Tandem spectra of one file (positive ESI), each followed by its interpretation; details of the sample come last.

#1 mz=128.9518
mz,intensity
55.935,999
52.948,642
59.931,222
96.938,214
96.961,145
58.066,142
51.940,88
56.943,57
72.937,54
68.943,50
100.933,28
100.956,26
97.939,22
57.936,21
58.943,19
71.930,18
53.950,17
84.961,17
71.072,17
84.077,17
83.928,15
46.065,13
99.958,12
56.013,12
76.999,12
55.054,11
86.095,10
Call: Reads as inorganic or metal-containing ion. Estimated probability 0.80.

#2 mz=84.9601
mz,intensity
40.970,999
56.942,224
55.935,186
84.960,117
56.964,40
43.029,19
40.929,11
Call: Reads as inorganic or metal-containing ion. Estimated probability 0.80.

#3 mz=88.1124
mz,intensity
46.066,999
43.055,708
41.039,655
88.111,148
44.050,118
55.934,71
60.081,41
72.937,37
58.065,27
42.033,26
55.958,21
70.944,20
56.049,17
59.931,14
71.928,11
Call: Likely formula C5H13N ([M+H]+, ion C5H14N+). Class: Organonitrogen compounds. Estimated probability 0.89.
Possible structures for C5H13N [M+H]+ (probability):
N-ethylpropan-1-amine, CCCNCC (16%)
N,N-dimethylpropan-1-amine, CCCN(C)C (8%)
N-ethylpropan-2-amine, CCNC(C)C (4%)
methanidyl-methyl-propan-2-ylazanium, [CH2-][NH+](C)C(C)C (3%)
not listed (69%)
Peak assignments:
88.111 = C5H14N+ precursor
60.081 = C3H10N+ (loss of C2H4)
46.066 = C2H8N+ (loss of C3H6)
44.050 = C2H6N+ (loss of C3H8)
43.055 = C3H7+ (loss of C2H7N)
41.039 = C3H5+ (loss of C2H9N)

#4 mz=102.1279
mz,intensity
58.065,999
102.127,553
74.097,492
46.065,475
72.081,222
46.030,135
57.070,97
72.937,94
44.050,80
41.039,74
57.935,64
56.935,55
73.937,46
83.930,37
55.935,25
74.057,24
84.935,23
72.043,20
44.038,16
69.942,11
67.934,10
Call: [M+H]+ of C6H15N, probably Triethylamine, CCN(CC)CC. Class: Organonitrogen compounds. Estimated probability 0.80.
Possible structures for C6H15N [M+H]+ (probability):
Triethylamine, CCN(CC)CC (80%)
not listed (20%)
Peak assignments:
102.127 = C6H16N+ precursor
74.097 = C4H12N+ (loss of C2H4)
72.081 = C4H10N+ (loss of C2H6)
58.065 = C3H8N+ (loss of C3H8)
57.070 = C4H9+ (loss of C2H7N)
46.065 = C2H8N+ (loss of C4H8)
44.050 = C2H6N+ (loss of C4H10)
41.039 = C3H5+ (loss of C3H11N)

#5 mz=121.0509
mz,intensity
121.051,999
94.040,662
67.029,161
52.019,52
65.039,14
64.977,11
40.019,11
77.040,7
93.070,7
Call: [M+H]+ of C5H4N4, probably Purine, c1ncc2nc[nH]c2n1. Estimated probability 0.86.
Possible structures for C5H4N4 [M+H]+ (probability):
Purine, c1ncc2nc[nH]c2n1 (86%)
not listed (14%)
Peak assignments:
121.051 = C5H5N4+ precursor
94.040 = C4H4N3+ (loss of HCN)
67.029 = C3H3N2+ (loss of C2H2N2)
52.019 = C3H2N+ (loss of C2H3N3)

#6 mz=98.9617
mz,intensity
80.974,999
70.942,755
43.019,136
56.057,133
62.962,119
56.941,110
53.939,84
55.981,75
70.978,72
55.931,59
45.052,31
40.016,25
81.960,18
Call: Reads as inorganic or metal-containing ion. Estimated probability 0.80.

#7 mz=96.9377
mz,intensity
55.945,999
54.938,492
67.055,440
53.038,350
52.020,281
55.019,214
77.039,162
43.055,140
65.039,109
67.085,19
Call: Not annotated.

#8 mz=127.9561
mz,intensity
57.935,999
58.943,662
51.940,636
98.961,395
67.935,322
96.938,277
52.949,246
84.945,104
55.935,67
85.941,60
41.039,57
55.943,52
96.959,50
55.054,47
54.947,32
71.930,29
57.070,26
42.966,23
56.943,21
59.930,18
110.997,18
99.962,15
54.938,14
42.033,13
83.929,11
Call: Reads as inorganic or metal-containing ion. Estimated probability 0.80.

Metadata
Sample origin: Homo sapiens
MS platform: 6545 Q-TOF LC/MS
Dose: 20 uL injection
Dataset: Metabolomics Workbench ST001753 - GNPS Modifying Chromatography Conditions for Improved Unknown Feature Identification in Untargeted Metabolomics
